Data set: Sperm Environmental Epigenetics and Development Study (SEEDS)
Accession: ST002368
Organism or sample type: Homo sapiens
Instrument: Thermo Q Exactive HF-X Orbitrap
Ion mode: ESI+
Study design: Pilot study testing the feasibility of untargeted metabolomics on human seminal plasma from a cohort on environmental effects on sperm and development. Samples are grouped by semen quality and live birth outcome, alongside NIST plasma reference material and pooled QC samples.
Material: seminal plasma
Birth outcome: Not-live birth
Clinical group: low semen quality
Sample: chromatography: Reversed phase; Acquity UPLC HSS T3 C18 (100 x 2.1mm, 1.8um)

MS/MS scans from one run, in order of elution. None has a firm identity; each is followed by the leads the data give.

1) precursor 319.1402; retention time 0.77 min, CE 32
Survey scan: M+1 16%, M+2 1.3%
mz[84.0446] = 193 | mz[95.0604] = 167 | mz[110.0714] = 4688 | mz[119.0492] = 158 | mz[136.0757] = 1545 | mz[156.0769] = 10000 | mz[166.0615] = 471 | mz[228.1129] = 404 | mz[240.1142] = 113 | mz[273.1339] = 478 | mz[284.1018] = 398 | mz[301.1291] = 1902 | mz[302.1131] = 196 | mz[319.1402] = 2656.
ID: Likely YH dipeptide, NC(Cc1ccc(O)cc1)C(=O)NC(Cc1cnc[nH]1)C(=O)O or a close isomer (C15H18N4O4, [M+H]+). Confidence 0.75.
Annotated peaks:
110.0714: C5H8N3+
136.0757: C8H10NO+
156.0769: C6H10N3O2+
166.0615: C7H8N3O2+
228.1129: C13H14N3O+
273.1339: C14H17N4O2+
301.1291: C15H17N4O3+
319.1402: C15H19N4O4+ (precursor)
Structure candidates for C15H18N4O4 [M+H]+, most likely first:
YH dipeptide, NC(Cc1ccc(O)cc1)C(=O)NC(Cc1cnc[nH]1)C(=O)O: 0.75
other: 0.25

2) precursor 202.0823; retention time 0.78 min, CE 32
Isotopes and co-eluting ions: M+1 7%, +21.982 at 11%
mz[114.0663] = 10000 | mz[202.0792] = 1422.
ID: Composition C7H12N3O4+; not identified further. A better scan would help confirm this. Confidence 0.98.
Annotated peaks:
114.0663: C4H8N3O+

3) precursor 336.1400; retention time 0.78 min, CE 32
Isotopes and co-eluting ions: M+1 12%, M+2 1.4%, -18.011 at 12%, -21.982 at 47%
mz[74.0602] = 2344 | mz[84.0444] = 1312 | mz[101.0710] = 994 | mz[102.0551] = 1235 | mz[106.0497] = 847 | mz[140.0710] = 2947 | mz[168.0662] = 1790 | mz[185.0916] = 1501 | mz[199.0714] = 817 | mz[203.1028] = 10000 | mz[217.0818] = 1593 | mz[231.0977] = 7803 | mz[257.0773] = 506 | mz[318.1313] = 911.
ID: [M+H]+ of C12H21N3O8; a weak lead is Thr-Glu-Ser, CC(O)C(N)C(=O)NC(CCC(=O)O)C(=O)NC(CO)C(=O)O or something close to it. Confidence 0.52.
Annotated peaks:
74.0602: C3H8NO+
84.0444: C4H6NO+
101.0710: C4H9N2O+
102.0551: C4H8NO2+
106.0497: C3H8NO3+
140.0710: C7H10NO2+
168.0662: C8H10NO3+
185.0916: C8H13N2O3+
199.0714: C8H11N2O4+
203.1028: C8H15N2O4+
217.0818: C8H13N2O5+
231.0977: C9H15N2O5+
257.0773: C10H13N2O6+
Structure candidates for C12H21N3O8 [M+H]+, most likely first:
Thr-Glu-Ser, CC(O)C(N)C(=O)NC(CCC(=O)O)C(=O)NC(CO)C(=O)O: 0.38
other: 0.62

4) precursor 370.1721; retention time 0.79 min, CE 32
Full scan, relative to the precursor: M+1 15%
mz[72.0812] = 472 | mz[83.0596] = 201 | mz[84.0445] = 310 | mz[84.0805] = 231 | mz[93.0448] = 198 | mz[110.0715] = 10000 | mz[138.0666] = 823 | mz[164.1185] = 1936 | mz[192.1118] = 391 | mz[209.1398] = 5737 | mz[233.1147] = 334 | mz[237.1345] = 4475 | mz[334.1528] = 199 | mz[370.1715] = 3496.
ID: [M+H]+ of C15H23N5O6; a weak lead is CC(C)C(NC(=O)C(N)Cc1cnc[nH]1)C(=O)NC(CC(=O)O)C(=O)O or something close to it. Class: Polypeptides. Confidence 0.53.
Annotated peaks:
72.0812: C4H10N+
110.0715: C5H8N3+
138.0666: C6H8N3O+
164.1185: C9H14N3+
209.1398: C10H17N4O+
237.1345: C11H17N4O2+
370.1715: C15H24N5O6+ (precursor)
Structure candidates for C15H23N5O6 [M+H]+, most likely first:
CC(C)C(NC(=O)C(N)Cc1cnc[nH]1)C(=O)NC(CC(=O)O)C(=O)O: 0.53
other: 0.47

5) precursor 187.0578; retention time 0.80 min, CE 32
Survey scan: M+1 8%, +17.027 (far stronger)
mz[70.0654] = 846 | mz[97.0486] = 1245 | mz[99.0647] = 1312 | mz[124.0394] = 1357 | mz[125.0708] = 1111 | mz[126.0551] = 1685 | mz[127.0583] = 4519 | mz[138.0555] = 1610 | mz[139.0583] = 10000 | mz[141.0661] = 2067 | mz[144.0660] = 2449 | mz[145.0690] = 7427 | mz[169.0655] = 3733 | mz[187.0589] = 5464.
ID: Best ion formula, uncertain: C6H12NaO5+. Another ion of the same compound would help confirm this.

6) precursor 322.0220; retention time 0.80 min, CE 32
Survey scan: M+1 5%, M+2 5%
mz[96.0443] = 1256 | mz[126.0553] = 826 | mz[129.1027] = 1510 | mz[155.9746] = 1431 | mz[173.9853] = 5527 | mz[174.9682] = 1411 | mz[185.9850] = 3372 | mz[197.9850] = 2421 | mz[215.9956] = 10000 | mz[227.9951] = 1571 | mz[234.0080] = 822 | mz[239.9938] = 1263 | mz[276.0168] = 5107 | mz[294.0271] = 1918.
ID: Mass differences fit CO to 294.0271, CH2O2 to 276.0168. Small ions: 126.0553 C6H8NO2+, 96.0443 C5H6NO+. Tentative formulas, best first: C10H12NO9S+, score 0.15.

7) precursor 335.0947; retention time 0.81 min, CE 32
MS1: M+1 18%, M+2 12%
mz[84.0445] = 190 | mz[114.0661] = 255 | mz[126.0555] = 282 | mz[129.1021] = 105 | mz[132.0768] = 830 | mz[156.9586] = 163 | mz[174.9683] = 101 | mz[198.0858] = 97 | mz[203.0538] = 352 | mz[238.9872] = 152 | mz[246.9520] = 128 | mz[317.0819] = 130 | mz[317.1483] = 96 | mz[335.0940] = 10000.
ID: Mass differences fit C5H8O4 to 203.0538. Small ions: 129.1021 C6H13N2O+, 126.0555 C6H8NO2+, 114.0661 C4H8N3O+, 84.0445 C4H6NO+.

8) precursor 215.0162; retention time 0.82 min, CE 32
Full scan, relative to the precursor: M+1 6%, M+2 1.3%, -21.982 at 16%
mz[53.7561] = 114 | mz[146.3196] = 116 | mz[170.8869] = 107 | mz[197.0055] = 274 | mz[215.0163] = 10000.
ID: Composition C6H8NaO7+; not identified further. A better scan would help confirm this.

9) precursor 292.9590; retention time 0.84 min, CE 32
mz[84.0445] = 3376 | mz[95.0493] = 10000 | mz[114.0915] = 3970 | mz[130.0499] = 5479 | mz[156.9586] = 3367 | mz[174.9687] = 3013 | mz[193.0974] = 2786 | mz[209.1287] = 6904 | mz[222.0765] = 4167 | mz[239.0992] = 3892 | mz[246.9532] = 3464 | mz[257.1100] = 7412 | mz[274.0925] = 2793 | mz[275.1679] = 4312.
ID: Reads as iron adduct ion (FeC7H9O9+). A better scan would help confirm this. Confidence 0.70. The spectrum may be mixed.

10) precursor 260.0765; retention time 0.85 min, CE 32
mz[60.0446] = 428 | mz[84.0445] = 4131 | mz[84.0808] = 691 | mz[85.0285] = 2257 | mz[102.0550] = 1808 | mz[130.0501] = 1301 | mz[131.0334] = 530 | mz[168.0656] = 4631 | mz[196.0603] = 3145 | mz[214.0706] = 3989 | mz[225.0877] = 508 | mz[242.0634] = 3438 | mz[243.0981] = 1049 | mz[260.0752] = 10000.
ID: C10H14NO7+; most likely C10H13NO7 as [M+H]+. No structure assigned. Confidence 0.83. The spectrum may be mixed.
Annotated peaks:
60.0446: C2H6NO+
84.0445: C4H6NO+
84.0808: C5H10N+
85.0285: C4H5O2+
102.0550: C4H8NO2+
130.0501: C5H8NO3+
131.0334: C5H7O4+
168.0656: C8H10NO3+
196.0603: C9H10NO4+
214.0706: C9H12NO5+
260.0752: C10H14NO7+ (precursor)
Structure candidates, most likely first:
O=C(O)CCC(C(=O)O)N1C(=O)CCC1C(=O)O as [M+H]+ (in silico): 0.13
2-(1,3-dicarboxypropylamino)pentanedioic acid, O=C(O)CCC(NC(CCC(=O)O)C(=O)O)C(=O)O as [M+H-H2O]+: 0.05
other: 0.82

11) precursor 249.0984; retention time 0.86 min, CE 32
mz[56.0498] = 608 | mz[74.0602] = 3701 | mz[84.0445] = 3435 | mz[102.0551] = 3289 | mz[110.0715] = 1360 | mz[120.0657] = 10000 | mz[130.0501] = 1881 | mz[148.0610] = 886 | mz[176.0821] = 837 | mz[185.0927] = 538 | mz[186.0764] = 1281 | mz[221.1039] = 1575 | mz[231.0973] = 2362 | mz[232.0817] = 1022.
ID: Best ion formula, uncertain: C11H13N4O3+. This spectrum alone may not be enough to confirm it. Confidence 0.79. The spectrum may be mixed.
Annotated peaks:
56.0498: C3H6N+
74.0602: C3H8NO+
84.0445: C4H6NO+
102.0551: C4H8NO2+
110.0715: C5H8N3+
130.0501: C5H8NO3+
176.0821: C9H10N3O+
221.1039: C10H13N4O2+
Structure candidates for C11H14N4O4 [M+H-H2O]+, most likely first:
O=C1CCC(C(=O)NC(Cc2cnc[nH]2)C(=O)O)N1: 0.19
other: 0.81

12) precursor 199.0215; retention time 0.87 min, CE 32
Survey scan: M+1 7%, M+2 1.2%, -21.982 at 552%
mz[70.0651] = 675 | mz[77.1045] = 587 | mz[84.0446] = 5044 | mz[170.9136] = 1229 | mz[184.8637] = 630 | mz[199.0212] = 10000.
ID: No confident match or formula.

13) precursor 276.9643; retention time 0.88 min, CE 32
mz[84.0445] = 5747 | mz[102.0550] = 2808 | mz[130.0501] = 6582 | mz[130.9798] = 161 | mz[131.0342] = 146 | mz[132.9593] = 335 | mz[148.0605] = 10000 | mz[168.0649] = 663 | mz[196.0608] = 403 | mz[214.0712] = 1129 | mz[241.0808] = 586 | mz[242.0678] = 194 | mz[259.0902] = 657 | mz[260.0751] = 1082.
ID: Not annotated. The spectrum may be mixed.

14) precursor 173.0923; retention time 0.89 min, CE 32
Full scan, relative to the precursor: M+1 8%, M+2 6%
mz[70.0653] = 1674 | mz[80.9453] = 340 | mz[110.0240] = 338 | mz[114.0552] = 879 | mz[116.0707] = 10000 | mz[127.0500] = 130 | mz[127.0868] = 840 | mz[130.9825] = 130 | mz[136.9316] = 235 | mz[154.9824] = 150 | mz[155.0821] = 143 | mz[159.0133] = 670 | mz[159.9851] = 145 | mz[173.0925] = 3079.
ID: Likely Glycyl-L-proline, NCC(=O)N1CCCC1C(=O)O or a close isomer (C7H12N2O3, [M+H]+). Confidence 0.89.
Annotated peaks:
70.0653: C4H8N+
114.0552: C5H8NO2+
116.0707: C5H10NO2+
127.0868: C6H11N2O+
173.0925: C7H13N2O3+ (precursor)
Structure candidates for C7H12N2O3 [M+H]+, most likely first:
Glycyl-L-proline, NCC(=O)N1CCCC1C(=O)O: 0.89
other: 0.11

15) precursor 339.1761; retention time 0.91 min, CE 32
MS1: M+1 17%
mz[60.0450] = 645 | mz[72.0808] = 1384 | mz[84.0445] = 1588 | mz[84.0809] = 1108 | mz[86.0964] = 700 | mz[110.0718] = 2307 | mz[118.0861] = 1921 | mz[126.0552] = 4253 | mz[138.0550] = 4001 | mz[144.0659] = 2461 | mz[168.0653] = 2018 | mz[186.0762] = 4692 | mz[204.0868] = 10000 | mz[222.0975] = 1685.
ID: Tentative formulas, best first: C13H27N2O8+, score 0.78. If C13H27N2O8+: fragments: 222.0975 C8H16NO6+, 204.0868 C8H14NO5+, 186.0762 C8H12NO4+, 168.0653 C8H10NO3+, 144.0659 C6H10NO3+, 138.0550 C7H8NO2+, 126.0552 C6H8NO2+, 118.0861 C5H12NO2+, 86.0964 C5H12N+, 84.0809 C5H10N+, 84.0445 C4H6NO+, 72.0808 C4H10N+, 60.0450 C2H6NO+.
